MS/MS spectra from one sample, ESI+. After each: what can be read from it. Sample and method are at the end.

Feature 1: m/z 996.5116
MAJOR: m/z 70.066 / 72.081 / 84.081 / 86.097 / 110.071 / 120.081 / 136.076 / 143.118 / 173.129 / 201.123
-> Low-mass fragments fit 143.118 C7H15N2O+, 136.076 C8H10NO+, 120.081 C8H10N+, 110.071 C5H8N3+, 86.097 C5H12N+, 84.081 C5H10N+, 72.081 C4H10N+, 70.066 C4H8N+. Commonly read as 136.076 (tyrosine immonium), 120.081 (phenylalanine immonium), 110.071 (histidine immonium), though other structures fit. RT 220 s.

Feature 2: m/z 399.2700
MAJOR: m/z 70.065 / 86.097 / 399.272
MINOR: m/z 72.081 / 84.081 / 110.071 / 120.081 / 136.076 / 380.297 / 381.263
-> Tentative formulas, best first: C18H35N6O4+, score 0.39. Low-mass fragments fit 136.076 C8H10NO+, 120.081 C8H10N+, 110.071 C5H8N3+, 86.097 C5H12N+, 84.081 C5H10N+, 72.081 C4H10N+, 70.065 C4H8N+. Commonly read as 120.081 (phenylalanine immonium), 86.097 (leucine or isoleucine immonium), 84.081 (lysine or pipecolate immonium), though other structures fit. RT 214 s.

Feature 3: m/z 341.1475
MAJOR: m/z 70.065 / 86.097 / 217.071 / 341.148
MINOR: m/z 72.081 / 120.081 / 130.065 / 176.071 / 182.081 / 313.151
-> Best ion formula, uncertain: C17H22N2NaO4+. This scan alone may not settle the call. RT 210 s.
Annotated peaks: 341.148: C17H22N2NaO4+ (precursor); 313.151: C16H22N2NaO3+ loss of CO; 217.071: C10H12NNaO3+•; 182.081: C9H12NO3+; 176.071: C10H10NO2+; 130.065: C9H8N+; 120.081: C8H10N+; 86.097: C5H12N+; 72.081: C4H10N+; 70.065: C4H8N+

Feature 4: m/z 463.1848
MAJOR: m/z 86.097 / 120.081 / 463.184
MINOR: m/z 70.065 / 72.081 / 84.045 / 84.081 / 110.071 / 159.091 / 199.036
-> [M+Na]+ of C24H28N2O6; best candidate, uncertain: Diferuloyl putrescine, COc1cc(C=CC(=O)NCCCCNC(=O)C=Cc2ccc(O)c(OC)c2)ccc1O. RT 218 s.
Structure candidates for C24H28N2O6 [M+Na]+, most likely first: Diferuloyl putrescine, COc1cc(C=CC(=O)NCCCCNC(=O)C=Cc2ccc(O)c(OC)c2)ccc1O (65%); COc1ccc(C=CC(=O)NCCCCNC(=O)C=Cc2ccc(OC)c(O)c2)cc1O (5%); other (30%)
Annotated peaks: 463.184: C24H28N2NaO6+ (precursor); 199.036: C10H8NaO3+; 159.091: C10H11N2+; 120.081: C8H10N+; 86.097: C5H12N+; 84.081: C5H10N+; 84.045: C4H6NO+; 72.081: C4H10N+; 70.065: C4H8N+

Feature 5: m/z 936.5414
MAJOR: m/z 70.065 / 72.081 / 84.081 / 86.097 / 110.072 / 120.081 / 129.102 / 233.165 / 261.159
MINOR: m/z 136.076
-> Best ion formula, uncertain: C44H74N9O13+. Another ion of the same compound would help confirm this. RT 216 s.
Annotated peaks: 233.165: C14H21N2O+; 136.076: C8H10NO+; 120.081: C8H10N+; 110.072: C5H8N3+; 86.097: C5H12N+; 84.081: C5H10N+; 72.081: C4H10N+; 70.065: C4H8N+

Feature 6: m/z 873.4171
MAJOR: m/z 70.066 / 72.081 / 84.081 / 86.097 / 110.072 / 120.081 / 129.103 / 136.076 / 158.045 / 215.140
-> Low-mass fragments fit 120.081 C8H10N+, 86.097 C5H12N+, 84.081 C5H10N+, 72.081 C4H10N+, 70.066 C4H8N+. Commonly read as 120.081 (phenylalanine immonium), 86.097 (leucine or isoleucine immonium), 84.081 (lysine or pipecolate immonium), though other structures fit. RT 222 s.

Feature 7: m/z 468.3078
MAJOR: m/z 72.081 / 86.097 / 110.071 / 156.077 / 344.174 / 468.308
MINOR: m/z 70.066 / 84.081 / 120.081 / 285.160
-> Best ion formula, uncertain: C24H42N3O6+. This scan alone may not settle the call. RT 211 s.
Annotated peaks: 468.308: C24H42N3O6+ (precursor); 156.077: C6H10N3O2+; 120.081: C8H10N+; 110.071: C5H8N3+; 86.097: C5H12N+; 84.081: C5H10N+; 72.081: C4H10N+; 70.066: C4H8N+

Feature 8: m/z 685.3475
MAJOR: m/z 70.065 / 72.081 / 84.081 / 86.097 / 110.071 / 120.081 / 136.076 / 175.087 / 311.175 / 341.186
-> Low-mass fragments fit 136.076 C8H10NO+, 120.081 C8H10N+, 110.071 C5H8N3+, 86.097 C5H12N+, 84.081 C5H10N+, 72.081 C4H10N+, 70.065 C4H8N+. Commonly read as 136.076 (tyrosine immonium), 120.081 (phenylalanine immonium), 110.071 (histidine immonium), though other structures fit. RT 215 s.

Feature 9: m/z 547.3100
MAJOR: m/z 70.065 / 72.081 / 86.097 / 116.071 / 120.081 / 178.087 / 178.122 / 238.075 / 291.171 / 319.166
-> Likely formula C28H42N4O7 ([M+H]+, ion C28H43N4O7+). This scan alone may not settle the call. RT 213 s.
Annotated peaks: 319.166: C17H23N2O4+; 291.171: C16H23N2O3+; 238.075: C14H10N2O2+•; 178.122: C11H16NO+; 178.087: C10H12NO2+; 120.081: C8H10N+; 116.071: C5H10NO2+; 86.097: C5H12N+; 72.081: C4H10N+; 70.065: C4H8N+

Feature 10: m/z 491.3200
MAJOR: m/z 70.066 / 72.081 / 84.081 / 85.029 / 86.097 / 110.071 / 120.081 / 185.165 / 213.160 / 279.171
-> Best ion formula, uncertain: C26H43N4O5+. This scan alone may not settle the call. RT 222 s.
Annotated peaks: 279.171: C15H23N2O3+; 213.160: C11H21N2O2+; 185.165: C10H21N2O+; 120.081: C8H10N+; 110.071: C5H8N3+; 86.097: C5H12N+; 85.029: C4H5O2+; 84.081: C5H10N+; 72.081: C4H10N+; 70.066: C4H8N+

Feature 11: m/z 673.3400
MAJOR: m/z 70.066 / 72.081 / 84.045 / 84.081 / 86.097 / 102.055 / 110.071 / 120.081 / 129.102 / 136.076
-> Low-mass fragments fit 136.076 C8H10NO+, 120.081 C8H10N+, 110.071 C5H8N3+, 102.055 C4H8NO2+, 86.097 C5H12N+, 84.081 C5H10N+, 84.045 C4H6NO+, 72.081 C4H10N+, 70.066 C4H8N+. Commonly read as 136.076 (tyrosine immonium), 120.081 (phenylalanine immonium), 110.071 (histidine immonium), though other structures fit. RT 215 s.

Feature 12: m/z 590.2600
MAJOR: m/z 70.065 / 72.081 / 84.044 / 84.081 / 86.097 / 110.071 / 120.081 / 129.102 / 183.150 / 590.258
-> Low-mass fragments fit 120.081 C8H10N+, 110.071 C5H8N3+, 86.097 C5H12N+, 84.081 C5H10N+, 84.044 C4H6NO+, 72.081 C4H10N+, 70.065 C4H8N+. Commonly read as 120.081 (phenylalanine immonium), 110.071 (histidine immonium), 86.097 (leucine or isoleucine immonium), though other structures fit. RT 214 s.

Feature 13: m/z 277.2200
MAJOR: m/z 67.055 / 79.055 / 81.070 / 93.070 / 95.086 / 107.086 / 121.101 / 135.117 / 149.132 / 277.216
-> Tentative formulas, best first: C15H33O2S+, score 0.12. Low-mass fragments fit 67.055 C5H7+. RT 224 s.

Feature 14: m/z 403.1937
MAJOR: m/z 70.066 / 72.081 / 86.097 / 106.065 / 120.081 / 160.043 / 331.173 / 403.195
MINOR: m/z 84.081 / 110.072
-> Low-mass fragments fit 120.081 C8H10N+, 106.065 C7H8N+, 86.097 C5H12N+, 84.081 C5H10N+, 72.081 C4H10N+, 70.066 C4H8N+. Commonly read as 120.081 (phenylalanine immonium), 86.097 (leucine or isoleucine immonium), 70.066 (proline immonium), though other structures fit. RT 222 s.

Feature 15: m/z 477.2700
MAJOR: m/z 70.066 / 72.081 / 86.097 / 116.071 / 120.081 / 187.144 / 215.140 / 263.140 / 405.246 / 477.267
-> Low-mass fragments fit 120.081 C8H10N+, 116.071 C5H10NO2+, 86.097 C5H12N+, 72.081 C4H10N+, 70.066 C4H8N+. Commonly read as 120.081 (phenylalanine immonium), 86.097 (leucine or isoleucine immonium), 70.066 (proline immonium), though other structures fit. RT 227 s.

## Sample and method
Organism: Mus musculus
MS platform: Q Exactive
Preparation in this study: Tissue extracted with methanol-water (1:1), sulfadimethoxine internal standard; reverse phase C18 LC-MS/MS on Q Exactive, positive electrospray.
Extract: methanol-water (1:1)
Material: caecum
Method: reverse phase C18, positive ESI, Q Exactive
Project: ABX 3D Mouse Plates 1-16
Keywords: 3DMouse
MassIVE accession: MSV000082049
